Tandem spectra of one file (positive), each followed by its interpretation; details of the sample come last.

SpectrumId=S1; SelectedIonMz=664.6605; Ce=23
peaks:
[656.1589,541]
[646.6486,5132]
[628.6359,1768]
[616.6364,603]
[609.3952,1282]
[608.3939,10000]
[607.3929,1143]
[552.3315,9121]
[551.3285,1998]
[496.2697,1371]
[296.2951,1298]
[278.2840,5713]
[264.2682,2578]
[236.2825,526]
The ion is C43H86NO3+. Some main peaks are unassigned, so the spectrum may be mixed. Retention time: 572 s.

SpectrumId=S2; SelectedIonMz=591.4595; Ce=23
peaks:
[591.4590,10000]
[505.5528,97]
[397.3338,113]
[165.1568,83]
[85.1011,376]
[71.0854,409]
Ion C34H64NaO6+, likely [M+Na]+ of C34H64O6; structure open. Confidence 0.82. Retention time: 572 s.
Peaks: 591.4590 = C34H64NaO6+ precursor; 85.1011 = C6H13+; 71.0854 = C5H11+

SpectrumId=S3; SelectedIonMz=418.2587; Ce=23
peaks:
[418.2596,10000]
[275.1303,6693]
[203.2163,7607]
Tentative composition C24H36NO5+. This ion alone may not settle the call. Retention time: 570 s.

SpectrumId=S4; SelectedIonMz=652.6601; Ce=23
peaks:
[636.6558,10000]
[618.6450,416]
The ion is C42H86NO3+. This scan alone may not settle the call. Some main peaks are unassigned, so the spectrum may be mixed. Retention time: 571 s.

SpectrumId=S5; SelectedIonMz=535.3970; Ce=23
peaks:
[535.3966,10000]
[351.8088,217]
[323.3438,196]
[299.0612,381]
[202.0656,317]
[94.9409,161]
Tentative composition C30H56NaO6+. This scan alone may not settle the call. Retention time: 576 s.

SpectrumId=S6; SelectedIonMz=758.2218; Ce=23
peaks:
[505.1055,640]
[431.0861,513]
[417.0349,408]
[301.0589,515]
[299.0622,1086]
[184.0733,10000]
Reads as siloxane background ion. This scan alone may not settle the call. Confidence 0.93. Retention time: 570 s.

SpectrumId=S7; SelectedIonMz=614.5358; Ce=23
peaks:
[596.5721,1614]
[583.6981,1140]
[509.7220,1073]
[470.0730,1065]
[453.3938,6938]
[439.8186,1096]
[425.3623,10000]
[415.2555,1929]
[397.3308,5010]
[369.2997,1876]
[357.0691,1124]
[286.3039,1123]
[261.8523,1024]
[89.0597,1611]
Tentative composition C36H72NO6+. Retention time: 576 s.
Peaks: 453.3938 = C28H53O4+; 425.3623 = C26H49O4+; 397.3308 = C24H45O4+; 369.2997 = C22H41O4+

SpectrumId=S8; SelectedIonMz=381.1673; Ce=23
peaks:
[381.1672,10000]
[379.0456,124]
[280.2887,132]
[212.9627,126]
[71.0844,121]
Tentative composition C21H26NaO5+. This ion alone may not settle the call. Retention time: 574 s.

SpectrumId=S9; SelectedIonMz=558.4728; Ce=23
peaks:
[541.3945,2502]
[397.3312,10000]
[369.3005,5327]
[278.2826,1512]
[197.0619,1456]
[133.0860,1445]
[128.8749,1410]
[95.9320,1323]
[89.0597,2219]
Tentative composition C32H64NO6+. Retention time: 574 s.
Peaks: 397.3312 = C24H45O4+; 369.3005 = C22H41O4+

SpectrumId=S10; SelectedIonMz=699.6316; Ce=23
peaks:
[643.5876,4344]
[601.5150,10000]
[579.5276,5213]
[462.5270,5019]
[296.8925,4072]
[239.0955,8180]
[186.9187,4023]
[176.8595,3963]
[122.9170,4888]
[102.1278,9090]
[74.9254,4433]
Reads as inorganic or metal-containing ion. Confidence 0.65. The spectrum may be mixed. Retention time: 569 s.

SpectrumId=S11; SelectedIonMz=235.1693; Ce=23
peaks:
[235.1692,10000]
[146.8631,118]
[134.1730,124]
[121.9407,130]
Tentative composition C15H23O2+. Retention time: 576 s.

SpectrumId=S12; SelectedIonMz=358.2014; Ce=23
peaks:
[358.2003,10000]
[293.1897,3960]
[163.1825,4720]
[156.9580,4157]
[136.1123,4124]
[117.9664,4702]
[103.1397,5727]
Tentative composition C21H28NO4+. This scan alone may not settle the call. Retention time: 573 s.

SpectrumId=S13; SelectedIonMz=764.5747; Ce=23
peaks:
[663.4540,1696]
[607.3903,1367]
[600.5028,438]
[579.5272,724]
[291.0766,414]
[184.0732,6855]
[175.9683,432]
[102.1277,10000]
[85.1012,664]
No annotation. Retention time: 577 s.

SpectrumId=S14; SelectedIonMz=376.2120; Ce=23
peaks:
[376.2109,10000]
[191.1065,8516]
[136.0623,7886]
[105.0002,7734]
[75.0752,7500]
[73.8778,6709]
Tentative composition C21H30NO5+. This scan alone may not settle the call. Some main peaks are unassigned, so the spectrum may be mixed. Retention time: 575 s.

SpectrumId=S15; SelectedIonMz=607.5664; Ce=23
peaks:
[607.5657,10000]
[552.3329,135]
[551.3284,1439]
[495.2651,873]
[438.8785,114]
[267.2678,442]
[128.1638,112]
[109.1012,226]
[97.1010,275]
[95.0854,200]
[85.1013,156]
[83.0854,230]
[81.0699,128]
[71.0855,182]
The ion is C39H75O4+. Retention time: 576 s.

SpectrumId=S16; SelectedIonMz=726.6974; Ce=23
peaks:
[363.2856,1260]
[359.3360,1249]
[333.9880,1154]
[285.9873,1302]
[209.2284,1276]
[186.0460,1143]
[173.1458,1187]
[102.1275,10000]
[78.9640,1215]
Tentative composition C45H92NO5+. This scan alone may not settle the call. Confidence 0.72. The spectrum may be mixed. Retention time: 577 s.

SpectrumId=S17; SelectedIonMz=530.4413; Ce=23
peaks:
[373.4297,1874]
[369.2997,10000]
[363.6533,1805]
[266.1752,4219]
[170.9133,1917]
Tentative composition C30H60NO6+. Confidence 0.83. Retention time: 567 s.
Peaks: 369.2997 = C22H41O4+; 266.1752 = C15H24NO3+

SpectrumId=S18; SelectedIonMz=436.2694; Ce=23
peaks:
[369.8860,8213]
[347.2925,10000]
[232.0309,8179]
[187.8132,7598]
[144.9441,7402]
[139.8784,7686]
Tentative composition C24H38NO6+. This scan alone may not settle the call. Some main peaks are unassigned, so the spectrum may be mixed. Retention time: 577 s.

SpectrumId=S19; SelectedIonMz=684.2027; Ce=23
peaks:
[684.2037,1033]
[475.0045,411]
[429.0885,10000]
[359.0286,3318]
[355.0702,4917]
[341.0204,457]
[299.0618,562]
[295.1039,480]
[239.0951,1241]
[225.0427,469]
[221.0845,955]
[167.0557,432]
Reads as siloxane background ion. Confidence 0.95. The spectrum may be mixed. Retention time: 565 s.

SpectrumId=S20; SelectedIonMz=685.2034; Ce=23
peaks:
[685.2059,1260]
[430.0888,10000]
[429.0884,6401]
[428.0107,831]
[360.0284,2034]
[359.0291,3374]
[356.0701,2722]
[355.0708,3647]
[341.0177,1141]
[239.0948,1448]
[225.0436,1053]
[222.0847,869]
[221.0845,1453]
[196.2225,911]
Reads as siloxane background ion. Confidence 0.95. The spectrum may be mixed. Retention time: 567 s.

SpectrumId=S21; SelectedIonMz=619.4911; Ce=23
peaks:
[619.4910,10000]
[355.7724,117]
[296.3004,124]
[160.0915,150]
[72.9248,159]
Tentative composition C36H68NaO6+. This ion alone may not settle the call. Retention time: 575 s.

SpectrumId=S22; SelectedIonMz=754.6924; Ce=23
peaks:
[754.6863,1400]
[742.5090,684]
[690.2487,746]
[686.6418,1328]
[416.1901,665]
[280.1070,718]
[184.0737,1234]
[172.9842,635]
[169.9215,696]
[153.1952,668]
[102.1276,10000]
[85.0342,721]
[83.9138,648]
Tentative composition C46H92NO6+. This scan alone may not settle the call. Confidence 0.86. Retention time: 574 s.
Peaks: 754.6863 = C46H92NO6+ precursor; 184.0737 = C9H12O4+•

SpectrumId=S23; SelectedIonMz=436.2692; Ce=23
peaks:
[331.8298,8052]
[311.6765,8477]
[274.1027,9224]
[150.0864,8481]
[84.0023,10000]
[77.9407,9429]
Tentative composition C24H38NO6+. This scan alone may not settle the call. Some main peaks are unassigned, so the spectrum may be mixed. Retention time: 567 s.

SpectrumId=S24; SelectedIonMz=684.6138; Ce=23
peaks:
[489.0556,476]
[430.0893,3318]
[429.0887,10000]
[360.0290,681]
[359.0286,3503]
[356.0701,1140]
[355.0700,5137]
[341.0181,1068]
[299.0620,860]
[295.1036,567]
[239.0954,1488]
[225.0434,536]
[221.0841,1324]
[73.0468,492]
Reads as siloxane background ion. Confidence 0.95. The spectrum may be mixed. Retention time: 580 s.

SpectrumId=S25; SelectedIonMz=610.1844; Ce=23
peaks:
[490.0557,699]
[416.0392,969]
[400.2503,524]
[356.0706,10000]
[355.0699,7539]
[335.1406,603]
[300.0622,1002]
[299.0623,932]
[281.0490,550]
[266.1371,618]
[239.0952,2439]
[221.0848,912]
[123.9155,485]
Reads as siloxane background ion. Confidence 0.95. Retention time: 574 s.

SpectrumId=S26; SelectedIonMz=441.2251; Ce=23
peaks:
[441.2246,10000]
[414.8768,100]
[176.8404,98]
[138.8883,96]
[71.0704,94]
Tentative composition C24H34NaO6+. This ion alone may not settle the call. Retention time: 569 s.

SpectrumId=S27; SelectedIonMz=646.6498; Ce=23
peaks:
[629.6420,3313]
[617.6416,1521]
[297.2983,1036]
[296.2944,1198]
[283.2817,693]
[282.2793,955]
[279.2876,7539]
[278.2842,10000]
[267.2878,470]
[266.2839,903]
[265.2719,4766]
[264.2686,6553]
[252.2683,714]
Tentative composition C43H84NO2+. Retention time: 573 s.

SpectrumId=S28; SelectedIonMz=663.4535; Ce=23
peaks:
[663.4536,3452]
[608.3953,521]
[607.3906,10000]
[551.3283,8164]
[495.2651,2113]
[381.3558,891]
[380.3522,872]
[M+H]+ of C42H63O4P, probably Tris(2,4-di-tert-butylphenyl)phosphate, CC(C)(C)c1ccc(OP(=O)(Oc2ccc(C(C)(C)C)cc2C(C)(C)C)Oc2ccc(C(C)(C)C)cc2C(C)(C)C)c(C(C)(C)C)c1. Class: Organic phosphoric acids and derivatives. Confidence 0.78. The spectrum may be mixed. Retention time: 570 s.
Structure candidates for C42H63O4P [M+H]+, most likely first: Tris(2,4-di-tert-butylphenyl)phosphate, CC(C)(C)c1ccc(OP(=O)(Oc2ccc(C(C)(C)C)cc2C(C)(C)C)Oc2ccc(C(C)(C)C)cc2C(C)(C)C)c(C(C)(C)C)c1 (0.78); not listed (0.22)
Peaks: 663.4536 = C42H64O4P+ precursor; 607.3906 = C38H56O4P+ (loss of C4H8); 551.3283 = C34H48O4P+; 495.2651 = C30H40O4P+

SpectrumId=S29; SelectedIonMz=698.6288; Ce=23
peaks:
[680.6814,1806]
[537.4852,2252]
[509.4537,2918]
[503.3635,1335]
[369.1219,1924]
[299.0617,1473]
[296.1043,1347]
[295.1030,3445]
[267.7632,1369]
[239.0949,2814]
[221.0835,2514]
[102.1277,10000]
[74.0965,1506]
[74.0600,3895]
Tentative composition C42H84NO6+. This scan alone may not settle the call. The spectrum may be mixed. Retention time: 567 s.

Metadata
Organism: Homo sapiens
Acquired on: Thermo Orbitrap Exploris 240
Treatment: HCMV infection (TB40/E-GFP)
Material: cultured fibroblast cells
Time: 72 hours post infection
Strain: HFF-hTERT fibroblasts
Sample: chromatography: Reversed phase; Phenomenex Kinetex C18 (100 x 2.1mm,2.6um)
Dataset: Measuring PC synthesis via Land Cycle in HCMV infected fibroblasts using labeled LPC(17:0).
